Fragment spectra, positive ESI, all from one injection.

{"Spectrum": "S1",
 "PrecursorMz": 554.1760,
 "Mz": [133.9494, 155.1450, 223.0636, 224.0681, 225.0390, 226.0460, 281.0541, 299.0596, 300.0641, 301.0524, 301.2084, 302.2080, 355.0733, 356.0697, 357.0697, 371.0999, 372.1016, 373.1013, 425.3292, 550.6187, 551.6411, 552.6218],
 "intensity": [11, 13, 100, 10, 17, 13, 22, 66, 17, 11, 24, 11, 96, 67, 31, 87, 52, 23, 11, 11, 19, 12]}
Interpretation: Formula: undetermined. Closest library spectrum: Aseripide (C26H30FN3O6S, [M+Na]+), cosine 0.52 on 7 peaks; too weak to name it. Retention time: 5.4 min.

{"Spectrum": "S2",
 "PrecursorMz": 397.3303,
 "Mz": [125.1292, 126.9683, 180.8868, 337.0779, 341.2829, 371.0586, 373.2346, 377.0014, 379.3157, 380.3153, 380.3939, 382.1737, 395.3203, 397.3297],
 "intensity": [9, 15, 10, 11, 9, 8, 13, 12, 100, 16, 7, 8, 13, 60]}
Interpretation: Losses from the precursor: H2O to 379.3157. Tentative formulas, best first: C24H45O4+ (score 0.60, explains 26%). If right, neutral C24H44O4, [M+H]+. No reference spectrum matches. Retention time: 4.2 min.

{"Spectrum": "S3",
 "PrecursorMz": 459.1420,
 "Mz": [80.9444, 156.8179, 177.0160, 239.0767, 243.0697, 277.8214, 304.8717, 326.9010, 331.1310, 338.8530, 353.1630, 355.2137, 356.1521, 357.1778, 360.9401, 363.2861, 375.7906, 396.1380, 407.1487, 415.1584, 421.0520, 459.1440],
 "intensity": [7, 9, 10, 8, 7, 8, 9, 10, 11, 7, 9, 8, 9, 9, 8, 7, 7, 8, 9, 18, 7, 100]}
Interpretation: Tentative formulas, best first: C20H28KN4O4S+ (score 0.54, explains 57%). If right, neutral C20H28N4O4S, [M+K]+. If C20H28KN4O4S+: assigned ions: 415.1584 C19H28KN4O2S+, 357.1778 C20H25N2O4+, 356.1521 C18H27KN3S+, 355.2137 C20H27N4O2+. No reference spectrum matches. Retention time: 3.3 min.

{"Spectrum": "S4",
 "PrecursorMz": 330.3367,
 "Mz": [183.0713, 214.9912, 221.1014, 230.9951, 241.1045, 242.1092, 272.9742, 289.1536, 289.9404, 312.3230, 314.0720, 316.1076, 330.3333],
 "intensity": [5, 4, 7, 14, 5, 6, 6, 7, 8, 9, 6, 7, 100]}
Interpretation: Best ion formula, uncertain: C20H44NO2+. A better scan would help confirm this. Retention time: 4.4 min.

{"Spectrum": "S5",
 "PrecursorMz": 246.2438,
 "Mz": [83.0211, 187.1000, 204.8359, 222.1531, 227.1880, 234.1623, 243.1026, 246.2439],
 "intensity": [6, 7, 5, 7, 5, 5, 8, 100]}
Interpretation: Best ion formula, uncertain: C14H32NO2+. A better scan would help confirm this. Retention time: 3.3 min.

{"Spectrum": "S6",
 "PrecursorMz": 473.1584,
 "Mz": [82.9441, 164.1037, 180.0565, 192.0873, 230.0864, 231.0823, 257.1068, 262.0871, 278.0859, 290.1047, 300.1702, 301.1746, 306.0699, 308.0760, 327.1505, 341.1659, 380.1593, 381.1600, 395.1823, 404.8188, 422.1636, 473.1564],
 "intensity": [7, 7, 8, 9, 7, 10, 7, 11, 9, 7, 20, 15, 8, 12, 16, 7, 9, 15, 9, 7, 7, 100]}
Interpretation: Formula: undetermined. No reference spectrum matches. Retention time: 3.3 min.

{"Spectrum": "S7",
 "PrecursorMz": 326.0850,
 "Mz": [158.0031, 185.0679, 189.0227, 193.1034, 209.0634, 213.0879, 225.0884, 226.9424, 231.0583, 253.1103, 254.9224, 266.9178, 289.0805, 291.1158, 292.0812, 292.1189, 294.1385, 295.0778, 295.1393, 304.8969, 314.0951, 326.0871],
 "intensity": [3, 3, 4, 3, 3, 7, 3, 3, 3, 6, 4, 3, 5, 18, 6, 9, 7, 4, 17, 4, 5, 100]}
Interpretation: Likely Midazolam, Cc1ncc2n1-c1ccc(Cl)cc1C(c1ccccc1F)=NC2 (C18H13ClFN3, [M+H]+). Retention time: 3.0 min.

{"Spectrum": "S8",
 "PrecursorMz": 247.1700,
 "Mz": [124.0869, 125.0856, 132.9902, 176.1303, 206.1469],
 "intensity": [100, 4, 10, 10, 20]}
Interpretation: Best ion formula, uncertain: C16H23O2+. A better scan would help confirm this. (p = 0.87). Retention time: 5.3 min.

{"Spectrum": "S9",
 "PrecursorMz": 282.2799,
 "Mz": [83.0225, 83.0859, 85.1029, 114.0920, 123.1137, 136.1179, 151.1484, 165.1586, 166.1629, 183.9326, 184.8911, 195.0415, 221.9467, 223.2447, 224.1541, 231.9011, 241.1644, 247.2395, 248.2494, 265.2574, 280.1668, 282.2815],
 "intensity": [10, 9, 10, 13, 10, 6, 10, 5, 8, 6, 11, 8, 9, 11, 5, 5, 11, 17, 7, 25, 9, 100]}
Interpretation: Fragments with one fitting formula: 151.1484 C11H19+, 83.0859 C6H11+. Formula: undetermined. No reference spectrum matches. Retention time: 5.2 min.

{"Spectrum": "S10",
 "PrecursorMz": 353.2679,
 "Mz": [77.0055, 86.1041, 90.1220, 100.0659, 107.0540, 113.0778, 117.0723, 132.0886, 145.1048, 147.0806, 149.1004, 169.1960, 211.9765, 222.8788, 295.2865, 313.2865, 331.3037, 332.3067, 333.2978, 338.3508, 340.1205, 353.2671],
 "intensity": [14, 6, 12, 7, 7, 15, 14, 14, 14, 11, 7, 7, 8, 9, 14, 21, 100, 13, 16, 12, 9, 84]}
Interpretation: Best ion formula, uncertain: C19H38NaO4+. Another ion of the same compound would help confirm this. Much of the strong signal is not assigned to this ion. Retention time: 5.2 min.

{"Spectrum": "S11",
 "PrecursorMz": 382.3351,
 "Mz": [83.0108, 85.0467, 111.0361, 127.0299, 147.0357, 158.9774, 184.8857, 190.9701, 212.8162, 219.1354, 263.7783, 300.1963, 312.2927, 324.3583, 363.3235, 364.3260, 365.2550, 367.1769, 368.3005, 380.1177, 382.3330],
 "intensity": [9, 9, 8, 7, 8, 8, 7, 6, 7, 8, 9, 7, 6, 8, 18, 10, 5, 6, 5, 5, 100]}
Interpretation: Best ion formula, uncertain: C23H44NO3+. A better scan would help confirm this. Retention time: 5.2 min.

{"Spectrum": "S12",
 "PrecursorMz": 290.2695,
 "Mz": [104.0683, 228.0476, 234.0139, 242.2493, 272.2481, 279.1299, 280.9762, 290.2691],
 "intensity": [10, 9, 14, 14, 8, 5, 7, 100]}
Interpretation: Best ion formula, uncertain: C16H36NO3+. A better scan would help confirm this. Retention time: 3.7 min.

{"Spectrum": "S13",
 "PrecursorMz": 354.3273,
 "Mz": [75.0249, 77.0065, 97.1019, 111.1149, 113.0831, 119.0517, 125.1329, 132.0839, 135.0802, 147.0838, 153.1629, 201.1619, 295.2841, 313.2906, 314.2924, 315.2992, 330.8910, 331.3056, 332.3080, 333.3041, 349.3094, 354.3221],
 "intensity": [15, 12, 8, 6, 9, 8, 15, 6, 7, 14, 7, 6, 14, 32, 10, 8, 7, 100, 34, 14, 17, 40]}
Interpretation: Fragments with one fitting formula: 153.1629 C11H21+, 125.1329 C9H17+, 111.1149 C8H15+, 97.1019 C7H13+. Formula: undetermined. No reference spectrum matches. Retention time: 5.4 min.

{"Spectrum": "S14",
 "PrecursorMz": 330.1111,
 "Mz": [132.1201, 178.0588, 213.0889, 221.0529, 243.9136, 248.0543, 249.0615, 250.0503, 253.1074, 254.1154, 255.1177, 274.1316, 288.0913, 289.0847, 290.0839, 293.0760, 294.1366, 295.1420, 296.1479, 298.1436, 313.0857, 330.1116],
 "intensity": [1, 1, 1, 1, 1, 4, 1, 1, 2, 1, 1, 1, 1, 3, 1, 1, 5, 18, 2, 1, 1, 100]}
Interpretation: Best ion formula, uncertain: C16H17ClN5O+. (p = 0.63). Retention time: 3.0 min.
Annotated peaks: 330.1116 C16H17ClN5O+ (precursor) | 313.0857 C16H14ClN4O+ | 294.1366 C16H16N5O+ | 289.0847 C14H14ClN4O+ | 288.0913 C15H15ClN3O+ | 253.1074 C14H13N4O+ | 250.0503 C10H9ClN5O+

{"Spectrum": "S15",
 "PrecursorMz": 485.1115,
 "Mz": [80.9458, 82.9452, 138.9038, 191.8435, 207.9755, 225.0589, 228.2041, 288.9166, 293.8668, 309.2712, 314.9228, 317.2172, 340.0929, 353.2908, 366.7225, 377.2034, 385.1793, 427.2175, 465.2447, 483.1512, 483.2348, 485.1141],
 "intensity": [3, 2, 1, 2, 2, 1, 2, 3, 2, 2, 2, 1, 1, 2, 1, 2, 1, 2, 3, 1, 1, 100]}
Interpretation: Best ion formula, uncertain: C23H21F3N2NaO3S+. Another ion of the same compound would help confirm this. Retention time: 5.1 min.

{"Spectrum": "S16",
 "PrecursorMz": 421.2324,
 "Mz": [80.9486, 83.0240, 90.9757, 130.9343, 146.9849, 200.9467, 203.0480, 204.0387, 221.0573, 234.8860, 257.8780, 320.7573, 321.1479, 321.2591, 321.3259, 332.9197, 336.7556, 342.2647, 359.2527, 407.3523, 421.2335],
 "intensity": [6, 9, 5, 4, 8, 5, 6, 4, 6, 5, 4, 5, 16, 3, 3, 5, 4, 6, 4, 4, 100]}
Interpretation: Best ion formula, uncertain: C18H39NaO7P+. Retention time: 4.6 min.

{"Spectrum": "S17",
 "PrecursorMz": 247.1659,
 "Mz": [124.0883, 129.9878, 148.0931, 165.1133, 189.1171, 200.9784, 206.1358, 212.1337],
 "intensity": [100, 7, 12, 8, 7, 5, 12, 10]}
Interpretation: Best ion formula, uncertain: C12H19N6+. A better scan would help confirm this. Retention time: 5.4 min.

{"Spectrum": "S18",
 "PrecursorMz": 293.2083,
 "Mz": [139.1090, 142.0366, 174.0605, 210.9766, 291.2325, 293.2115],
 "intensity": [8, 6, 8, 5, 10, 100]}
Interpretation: Best ion formula, uncertain: C18H29O3+. A better scan would help confirm this. Retention time: 4.1 min.

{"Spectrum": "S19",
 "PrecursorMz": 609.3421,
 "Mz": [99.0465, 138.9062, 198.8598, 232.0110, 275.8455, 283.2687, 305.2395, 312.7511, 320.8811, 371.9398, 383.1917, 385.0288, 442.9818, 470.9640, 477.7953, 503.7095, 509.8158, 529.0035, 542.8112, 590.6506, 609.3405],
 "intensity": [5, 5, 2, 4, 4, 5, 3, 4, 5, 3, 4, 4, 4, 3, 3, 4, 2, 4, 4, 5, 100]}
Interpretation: Ion formula C34H50NaO8+; adduct and structure open. Another ion of the same compound would help confirm this. Retention time: 4.9 min.

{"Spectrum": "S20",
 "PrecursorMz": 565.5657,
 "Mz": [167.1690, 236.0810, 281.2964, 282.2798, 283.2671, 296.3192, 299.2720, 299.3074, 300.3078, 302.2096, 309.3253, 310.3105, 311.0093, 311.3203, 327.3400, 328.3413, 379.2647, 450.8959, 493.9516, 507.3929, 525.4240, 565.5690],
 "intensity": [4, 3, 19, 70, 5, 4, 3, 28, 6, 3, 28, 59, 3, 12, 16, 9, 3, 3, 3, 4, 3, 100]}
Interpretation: Likely N-[2-(hexadecanoylamino)ethyl]octadecanamide, CCCCCCCCCCCCCCCCCC(=O)NCCNC(=O)CCCCCCCCCCCCCCC or a close isomer (C36H72N2O2, [M+H]+). (p = 0.71). Retention time: 5.4 min.
Annotated peaks: 565.5690 C36H73N2O2+ (precursor) | 310.3105 C20H40NO+ | 309.3253 C20H41N2+ | 299.3074 C18H39N2O+ | 299.2720 C22H35+ | 282.2798 C18H36NO+ | 281.2964 C18H37N2+
Ranked candidates for C36H72N2O2 [M+H]+: N-[2-(hexadecanoylamino)ethyl]octadecanamide, CCCCCCCCCCCCCCCCCC(=O)NCCNC(=O)CCCCCCCCCCCCCCC: 0.71 | not listed: 0.29

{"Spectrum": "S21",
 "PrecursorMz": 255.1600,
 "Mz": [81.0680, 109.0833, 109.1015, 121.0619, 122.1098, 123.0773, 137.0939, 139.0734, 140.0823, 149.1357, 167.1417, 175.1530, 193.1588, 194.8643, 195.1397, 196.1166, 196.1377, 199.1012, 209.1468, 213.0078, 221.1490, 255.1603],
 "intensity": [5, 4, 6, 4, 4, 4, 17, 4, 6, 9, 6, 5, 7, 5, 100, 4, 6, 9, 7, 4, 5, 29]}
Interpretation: Ion formula C14H23O4+; adduct and structure open. A better scan would help confirm this. Retention time: 3.7 min.

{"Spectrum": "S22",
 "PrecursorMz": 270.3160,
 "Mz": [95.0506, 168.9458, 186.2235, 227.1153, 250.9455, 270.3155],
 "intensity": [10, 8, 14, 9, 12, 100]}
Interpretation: Best ion formula, uncertain: C18H40N+. Retention time: 4.1 min.

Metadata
Sample origin: Homo sapiens
MS platform: maXis
Sample: run type: standard
Study: DrugMetabolism
Tags: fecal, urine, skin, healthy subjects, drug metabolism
